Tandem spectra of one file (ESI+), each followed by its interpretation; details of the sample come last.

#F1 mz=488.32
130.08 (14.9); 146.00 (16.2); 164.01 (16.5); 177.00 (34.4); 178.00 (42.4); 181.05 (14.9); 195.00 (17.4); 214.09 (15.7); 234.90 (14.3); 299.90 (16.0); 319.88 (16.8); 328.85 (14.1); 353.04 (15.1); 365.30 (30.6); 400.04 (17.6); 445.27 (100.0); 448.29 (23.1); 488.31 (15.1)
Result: Ion formula probably C23H48NNaO6P+. A better scan would help confirm this. Eluted at 6.9 min.

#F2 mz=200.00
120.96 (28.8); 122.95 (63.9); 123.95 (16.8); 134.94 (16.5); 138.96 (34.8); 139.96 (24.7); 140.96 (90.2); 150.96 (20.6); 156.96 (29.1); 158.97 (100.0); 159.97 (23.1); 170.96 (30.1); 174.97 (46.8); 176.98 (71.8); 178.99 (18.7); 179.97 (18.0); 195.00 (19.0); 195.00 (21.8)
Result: Reads as inorganic or metal-containing ion. Eluted at 6.7 min.

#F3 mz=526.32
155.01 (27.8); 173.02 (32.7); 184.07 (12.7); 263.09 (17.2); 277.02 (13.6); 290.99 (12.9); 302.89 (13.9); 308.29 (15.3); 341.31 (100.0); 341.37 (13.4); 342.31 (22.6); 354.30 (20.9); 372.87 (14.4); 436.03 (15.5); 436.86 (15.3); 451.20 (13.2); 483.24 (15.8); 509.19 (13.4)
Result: A weak lead: LPS 18:0, C24H48NO9P, [M+H]+. Eluted at 6.7 min.

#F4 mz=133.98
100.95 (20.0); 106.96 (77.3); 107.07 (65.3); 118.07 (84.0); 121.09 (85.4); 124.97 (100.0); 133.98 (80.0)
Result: Reads as inorganic or metal-containing ion. A better scan would help confirm this. Eluted at 6.7 min.

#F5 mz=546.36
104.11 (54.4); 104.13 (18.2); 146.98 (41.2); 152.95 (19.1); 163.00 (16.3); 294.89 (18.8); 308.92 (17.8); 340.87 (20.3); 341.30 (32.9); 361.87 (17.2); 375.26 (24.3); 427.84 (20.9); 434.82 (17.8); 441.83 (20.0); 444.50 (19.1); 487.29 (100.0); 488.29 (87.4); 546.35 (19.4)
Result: A weak lead: LPC 18:0, C26H54NO7P, [M+Na]+. Eluted at 6.9 min.

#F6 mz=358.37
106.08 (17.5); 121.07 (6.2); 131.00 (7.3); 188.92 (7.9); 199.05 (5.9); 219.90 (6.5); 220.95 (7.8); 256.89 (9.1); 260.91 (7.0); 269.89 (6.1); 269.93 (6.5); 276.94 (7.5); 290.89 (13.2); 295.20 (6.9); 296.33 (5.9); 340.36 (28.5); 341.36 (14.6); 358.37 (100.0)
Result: Ion formula probably C22H48NO2+. Eluted at 6.7 min.

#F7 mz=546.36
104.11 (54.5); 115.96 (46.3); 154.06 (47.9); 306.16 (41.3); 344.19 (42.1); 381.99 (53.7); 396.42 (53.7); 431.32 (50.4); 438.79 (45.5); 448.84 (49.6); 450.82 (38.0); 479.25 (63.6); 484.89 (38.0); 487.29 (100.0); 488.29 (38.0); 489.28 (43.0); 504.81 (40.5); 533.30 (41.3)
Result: Ion formula probably C26H54NNaO7P+. A better scan would help confirm this. Eluted at 6.9 min.

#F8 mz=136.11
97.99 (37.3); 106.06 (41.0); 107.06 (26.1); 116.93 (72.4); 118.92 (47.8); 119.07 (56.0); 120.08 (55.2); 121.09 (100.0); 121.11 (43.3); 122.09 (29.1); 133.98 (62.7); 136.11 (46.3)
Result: Ion formula probably C9H14N+. Eluted at 6.8 min.

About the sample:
Source: Homo sapiens
MS platform: maXis
Sample metadata: clinical group: cystic fibrosis; extract: ethyl acetate then methanol; material: sputum; method: Bruker maXis qTOF, positive mode, LC-MS/MS
Title: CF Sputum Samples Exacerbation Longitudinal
